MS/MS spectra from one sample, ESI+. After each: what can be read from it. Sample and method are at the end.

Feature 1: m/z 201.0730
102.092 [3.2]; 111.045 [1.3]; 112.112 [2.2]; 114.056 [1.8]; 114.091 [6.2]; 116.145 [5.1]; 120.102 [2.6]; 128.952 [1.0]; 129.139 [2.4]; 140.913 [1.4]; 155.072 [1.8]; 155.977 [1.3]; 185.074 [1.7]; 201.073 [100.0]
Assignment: Tentative composition C7H14NaO5+. The call may need more than this one scan. RT 36 s.

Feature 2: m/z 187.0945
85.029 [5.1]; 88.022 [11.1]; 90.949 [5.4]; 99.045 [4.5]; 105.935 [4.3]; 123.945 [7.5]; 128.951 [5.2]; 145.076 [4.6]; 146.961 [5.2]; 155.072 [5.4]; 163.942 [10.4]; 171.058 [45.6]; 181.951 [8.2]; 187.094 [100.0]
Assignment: Likely inorganic or metal-containing ion. A better scan would help confirm this. Confidence 0.78. RT 36 s.

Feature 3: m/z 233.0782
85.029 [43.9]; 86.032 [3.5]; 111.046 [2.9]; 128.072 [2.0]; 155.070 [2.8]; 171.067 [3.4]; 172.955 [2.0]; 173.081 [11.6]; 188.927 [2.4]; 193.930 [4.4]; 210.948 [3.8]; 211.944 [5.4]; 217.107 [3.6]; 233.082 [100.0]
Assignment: Low-mass fragments fit 111.046 C6H7O2+, 85.029 C4H5O2+. RT 37 s.

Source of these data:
Sample origin: Homo sapiens
Mass spectrometer: Q Exactive
Preparation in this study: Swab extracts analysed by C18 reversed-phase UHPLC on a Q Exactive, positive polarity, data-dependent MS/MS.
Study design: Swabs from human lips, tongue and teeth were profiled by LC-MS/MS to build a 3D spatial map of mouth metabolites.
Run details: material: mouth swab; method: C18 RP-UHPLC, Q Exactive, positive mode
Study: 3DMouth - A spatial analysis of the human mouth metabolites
Tags: Human, Swab, Mouth, Teeth
Accession: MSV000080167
